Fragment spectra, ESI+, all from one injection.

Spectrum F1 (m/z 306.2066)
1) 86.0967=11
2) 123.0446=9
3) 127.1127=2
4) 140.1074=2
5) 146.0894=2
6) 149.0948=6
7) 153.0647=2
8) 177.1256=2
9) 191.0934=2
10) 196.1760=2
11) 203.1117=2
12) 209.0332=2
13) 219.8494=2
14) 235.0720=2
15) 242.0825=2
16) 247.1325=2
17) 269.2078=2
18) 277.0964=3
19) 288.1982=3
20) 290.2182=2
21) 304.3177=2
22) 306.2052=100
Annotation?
Ion formula C18H28NO3+; adduct and structure open. RT = 4.3 min

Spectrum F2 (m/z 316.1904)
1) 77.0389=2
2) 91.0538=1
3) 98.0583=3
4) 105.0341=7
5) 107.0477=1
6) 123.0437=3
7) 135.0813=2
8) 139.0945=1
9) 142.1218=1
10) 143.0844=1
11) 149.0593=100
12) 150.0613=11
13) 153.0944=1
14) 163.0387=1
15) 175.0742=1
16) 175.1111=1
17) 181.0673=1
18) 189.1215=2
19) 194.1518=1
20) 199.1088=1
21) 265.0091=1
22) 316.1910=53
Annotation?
Ion formula probably C19H26NO3+. RT = 4.4 min.
Fragment ions: 105.0341: C7H5O+ | 149.0593: C9H9O2+ | 316.1910: C19H26NO3+ (precursor)
Possible structures for C19H22O3 [M+NH4]+ (probability): 2-(4-tert-butylphenoxy)ethyl benzoate, CC(C)(C)c1ccc(OCCOC(=O)c2ccccc2)cc1 0.23 | other 0.77

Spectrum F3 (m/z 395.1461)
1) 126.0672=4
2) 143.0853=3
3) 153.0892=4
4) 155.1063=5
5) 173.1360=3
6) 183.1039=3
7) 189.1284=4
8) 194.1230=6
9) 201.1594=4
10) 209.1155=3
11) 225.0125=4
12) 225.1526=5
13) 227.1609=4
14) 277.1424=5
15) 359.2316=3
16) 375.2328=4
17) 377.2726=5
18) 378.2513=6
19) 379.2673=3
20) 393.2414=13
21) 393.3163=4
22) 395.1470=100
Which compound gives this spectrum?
Ion formula C21H24NaO6+; adduct and structure open. Another ion of the same compound would help confirm this. RT = 4.4 min

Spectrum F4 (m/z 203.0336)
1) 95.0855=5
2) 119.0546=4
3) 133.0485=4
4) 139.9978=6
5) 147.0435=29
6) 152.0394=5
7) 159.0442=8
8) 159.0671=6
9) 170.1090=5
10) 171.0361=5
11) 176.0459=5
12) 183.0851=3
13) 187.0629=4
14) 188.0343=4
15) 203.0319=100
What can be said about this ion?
Mass differences fit CO2 to 159.0442. Ranked ion formulas (unconfirmed): C11H7O4+, score 0.17. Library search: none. RT = 4.4 min

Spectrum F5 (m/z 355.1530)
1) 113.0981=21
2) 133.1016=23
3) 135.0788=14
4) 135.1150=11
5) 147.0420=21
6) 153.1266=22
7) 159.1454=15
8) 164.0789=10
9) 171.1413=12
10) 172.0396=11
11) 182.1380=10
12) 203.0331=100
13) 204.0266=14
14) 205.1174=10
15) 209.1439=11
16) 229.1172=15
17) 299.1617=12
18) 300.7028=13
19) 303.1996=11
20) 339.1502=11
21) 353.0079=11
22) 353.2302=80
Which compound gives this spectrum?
Ion formula probably C21H23O5+. Much of the strong signal is not assigned to this ion. RT = 4.4 min

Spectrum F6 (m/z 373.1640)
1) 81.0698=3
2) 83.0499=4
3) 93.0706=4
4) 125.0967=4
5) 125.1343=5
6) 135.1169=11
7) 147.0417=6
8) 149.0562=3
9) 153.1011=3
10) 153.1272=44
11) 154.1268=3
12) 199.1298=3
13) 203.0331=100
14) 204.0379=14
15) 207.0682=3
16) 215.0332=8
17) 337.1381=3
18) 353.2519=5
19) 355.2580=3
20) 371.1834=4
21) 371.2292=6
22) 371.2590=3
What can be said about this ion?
C21H25O6+; most likely C21H24O6 as [M+H]+. No structure assigned. A better scan would help confirm this. RT = 4.4 min.
Fragment ions: 83.0499: C5H7O+ | 135.1169: C10H15+ | 153.1272: C10H17O+ | 203.0331: C11H7O4+ | 215.0332: C12H7O4+
Possible structures for C21H24O6 [M+H]+ (probability): 6',7'-Dihydroxybergamottin, CC(=CCOc1c2ccoc2cc2oc(=O)ccc12)CCC(O)C(C)(C)O 0.41 | CC(=CCOc1c2occc2cc2ccc(=O)oc12)CCC(O)C(C)(C)O 0.12 | CC(=CCOc1cc(=O)oc2cc3occc3cc12)CCC(O)C(C)(C)O 0.09 | other 0.38

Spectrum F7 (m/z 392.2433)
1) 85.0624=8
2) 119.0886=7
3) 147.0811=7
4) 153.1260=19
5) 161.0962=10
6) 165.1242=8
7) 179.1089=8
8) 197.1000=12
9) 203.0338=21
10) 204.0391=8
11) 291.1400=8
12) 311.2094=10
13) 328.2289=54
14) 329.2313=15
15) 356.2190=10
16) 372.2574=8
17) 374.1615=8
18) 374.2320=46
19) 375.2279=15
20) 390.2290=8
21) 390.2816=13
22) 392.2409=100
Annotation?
Ion formula probably C22H34NO5+. RT = 4.4 min

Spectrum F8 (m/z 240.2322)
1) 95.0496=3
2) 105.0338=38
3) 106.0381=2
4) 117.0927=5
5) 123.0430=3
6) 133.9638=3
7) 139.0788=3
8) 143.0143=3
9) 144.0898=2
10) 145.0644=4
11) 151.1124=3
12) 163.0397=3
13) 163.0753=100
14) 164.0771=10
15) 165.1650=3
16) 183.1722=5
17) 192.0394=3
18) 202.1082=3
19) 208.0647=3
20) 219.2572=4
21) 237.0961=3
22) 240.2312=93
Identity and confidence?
Ion formula probably C15H30NO+. Possibly formed in the source. RT = 4.5 min

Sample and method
Organism: Homo sapiens
Instrument: maXis
Study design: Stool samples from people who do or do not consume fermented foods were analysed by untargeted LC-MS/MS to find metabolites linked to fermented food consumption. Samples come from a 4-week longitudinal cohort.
Run details: material: feces
Title: Danone fermentation study
Repository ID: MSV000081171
